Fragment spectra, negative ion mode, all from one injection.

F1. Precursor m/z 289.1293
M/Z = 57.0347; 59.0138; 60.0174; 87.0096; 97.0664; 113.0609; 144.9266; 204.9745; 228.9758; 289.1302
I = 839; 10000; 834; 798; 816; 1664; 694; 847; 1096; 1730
ion = C3H5O-; C2H3O2-; -; C3H3O3-; C6H9O- loss of C7H12O6; C6H9O2- loss of C7H12O5; -; -; -; C13H21O7- (precursor)
Assignment: Ion formula probably C13H21O7-. The spectrum may be mixed. Observed at 10.2 min. Energy setting: 30.

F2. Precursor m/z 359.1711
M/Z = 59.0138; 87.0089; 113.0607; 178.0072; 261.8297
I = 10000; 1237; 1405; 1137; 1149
ion = C2H3O2-; C3H3O3-; C6H9O2-; -; -
Assignment: Ion formula probably C17H27O8-. The spectrum may be mixed. Observed at 10.2 min. Energy setting: 30.

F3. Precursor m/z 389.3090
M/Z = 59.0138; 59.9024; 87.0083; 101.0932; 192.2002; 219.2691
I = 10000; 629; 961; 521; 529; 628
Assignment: Candidate ion formulas, none certain: C22H45O3S- (score 0.27, explains 58%). The spectrum may be mixed. Observed at 10.2 min. Energy setting: 30.

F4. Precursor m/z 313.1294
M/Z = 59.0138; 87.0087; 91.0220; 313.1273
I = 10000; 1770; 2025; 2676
ion = C2H3O2-; C3H3O3-; -; C15H21O7- (precursor)
Assignment: Ion formula probably C15H21O7-. A better scan would help confirm this. The spectrum may be mixed. Observed at 10.2 min. Energy setting: 30.

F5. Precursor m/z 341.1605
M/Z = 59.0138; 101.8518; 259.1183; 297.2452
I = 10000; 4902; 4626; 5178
ion = C2H3O2-; -; C12H19O6- loss of C5H6O; -
Assignment: Ion formula probably C17H25O7-. The spectrum may be mixed. Observed at 10.2 min. Energy setting: 30.

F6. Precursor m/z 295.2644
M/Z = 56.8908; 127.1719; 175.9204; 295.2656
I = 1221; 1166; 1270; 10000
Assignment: Ion formula probably C19H35O2-. A better scan would help confirm this. The spectrum may be mixed. Observed at 10.2 min. Energy setting: 30.

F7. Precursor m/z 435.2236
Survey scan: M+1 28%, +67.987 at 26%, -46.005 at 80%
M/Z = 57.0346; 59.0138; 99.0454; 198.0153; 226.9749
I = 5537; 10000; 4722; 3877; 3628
ion = C3H5O-; C2H3O2-; C5H7O2-; -; -
Assignment: Ion formula probably C20H35O10-. A better scan would help confirm this. Observed at 10.2 min. Energy setting: 30.

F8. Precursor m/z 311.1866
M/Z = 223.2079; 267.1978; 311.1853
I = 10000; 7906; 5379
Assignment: Ion formula C17H27O5-; adduct and structure open. The spectrum may be mixed. Observed at 10.2 min. Energy setting: 30.

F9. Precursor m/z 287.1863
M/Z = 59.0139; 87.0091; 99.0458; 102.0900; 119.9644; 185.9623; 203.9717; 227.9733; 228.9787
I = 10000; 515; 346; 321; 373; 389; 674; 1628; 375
ion = C2H3O2-; C3H3O3-; -; -; -; -; -; -; -
Assignment: Ion formula probably C15H27O5-. Another ion of the same compound would help confirm this. The spectrum may be mixed. Observed at 10.2 min. Energy setting: 30.

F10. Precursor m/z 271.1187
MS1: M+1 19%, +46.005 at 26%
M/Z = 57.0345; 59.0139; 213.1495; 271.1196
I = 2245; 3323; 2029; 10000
ion = C3H5O-; C2H3O2-; -; C13H19O6- (precursor)
Assignment: Ion formula C13H19O6-; adduct and structure open. A better scan would help confirm this. Observed at 10.2 min. Energy setting: 30.

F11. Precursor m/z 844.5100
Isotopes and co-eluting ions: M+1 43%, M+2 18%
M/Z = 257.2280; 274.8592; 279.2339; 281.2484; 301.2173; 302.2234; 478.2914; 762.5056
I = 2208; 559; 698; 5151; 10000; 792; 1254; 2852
ion = C19H29-; -; C18H31O2-; C18H33O2-; C20H29O2-; -; C21H46NNaO7P-; C41H74NNaO8P- loss of C4H2O2
Assignment: Ion formula probably C45H76NNaO10P-. Another ion of the same compound would help confirm this. Observed at 10.3 min. Energy setting: 30.

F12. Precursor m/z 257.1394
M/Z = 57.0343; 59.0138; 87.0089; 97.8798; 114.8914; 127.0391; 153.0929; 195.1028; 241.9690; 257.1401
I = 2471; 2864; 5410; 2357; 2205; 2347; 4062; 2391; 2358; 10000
ion = C3H5O-; C2H3O2- loss of C11H18O3; C3H3O3- loss of C10H18O2; -; -; -; C9H13O2- loss of C4H8O3; C11H15O3- loss of C2H6O2; -; C13H21O5- (precursor)
Assignment: Ion formula probably C13H21O5-. The spectrum may be mixed. Observed at 10.3 min. Energy setting: 30.

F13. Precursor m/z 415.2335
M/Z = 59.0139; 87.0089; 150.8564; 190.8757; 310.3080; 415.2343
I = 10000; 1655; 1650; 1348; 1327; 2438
ion = C2H3O2-; C3H3O3-; -; -; -; C21H35O8- (precursor)
Assignment: Ion formula probably C21H35O8-. The spectrum may be mixed. Observed at 10.3 min. Energy setting: 30.

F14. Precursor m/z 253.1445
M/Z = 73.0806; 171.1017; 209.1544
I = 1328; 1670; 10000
ion = -; -; C13H21O2- loss of CO2
Assignment: C14H21O4-; most likely C14H22O4 as [M-H]-. No structure assigned. The spectrum may be mixed. Observed at 10.3 min. Energy setting: 30.
Chance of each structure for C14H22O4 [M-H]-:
- C=C1C(=O)OC(CCCCCCCC)C1C(=O)O, p=0.26
- 4-methyl-2-octyl-5-oxo-2H-furan-3-carboxylic acid, CCCCCCCCC1OC(=O)C(C)=C1C(=O)O, p=0.05
- other, p=0.69

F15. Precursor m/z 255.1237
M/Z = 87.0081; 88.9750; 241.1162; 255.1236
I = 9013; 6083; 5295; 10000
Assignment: Ion formula probably C13H19O5-. The spectrum may be mixed. Observed at 10.3 min. Energy setting: 30.

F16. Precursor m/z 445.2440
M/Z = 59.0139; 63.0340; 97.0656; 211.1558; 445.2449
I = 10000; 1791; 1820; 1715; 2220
ion = C2H3O2-; -; C6H9O-; -; C22H37O9- (precursor)
Assignment: Ion formula probably C22H37O9-. A better scan would help confirm this. The spectrum may be mixed. Observed at 10.3 min. Energy setting: 30.

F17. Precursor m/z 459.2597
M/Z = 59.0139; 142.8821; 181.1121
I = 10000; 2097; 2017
ion = C2H3O2-; -; -
Assignment: Ion formula probably C23H39O9-. A better scan would help confirm this. The spectrum may be mixed. Observed at 10.3 min. Energy setting: 30.

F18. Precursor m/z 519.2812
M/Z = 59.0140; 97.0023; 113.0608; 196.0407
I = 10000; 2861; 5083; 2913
ion = C2H3O2-; -; C6H9O2-; -
Assignment: Ion formula probably C25H43O11-. A better scan would help confirm this. The spectrum may be mixed. Observed at 10.3 min. Energy setting: 30.

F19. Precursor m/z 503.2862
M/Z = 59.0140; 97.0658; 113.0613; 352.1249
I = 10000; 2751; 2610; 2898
ion = C2H3O2-; C6H9O-; C6H9O2-; -
Assignment: Ion formula probably C25H43O10-. Another ion of the same compound would help confirm this. The spectrum may be mixed. Observed at 10.3 min. Energy setting: 30.

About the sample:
Species: Caenorhabditis elegans
Acquired on: Thermo Orbitrap ID-X Tribrid
Run details: medium: NGM plates with OP50, 51 mM NaCl; time: day 1 adult; method: negative mode lipidomics, C18; genotype: osm-8(dr170) mutant; material: whole worms (day 1 adults); sample source: C.Elegans tissue
Data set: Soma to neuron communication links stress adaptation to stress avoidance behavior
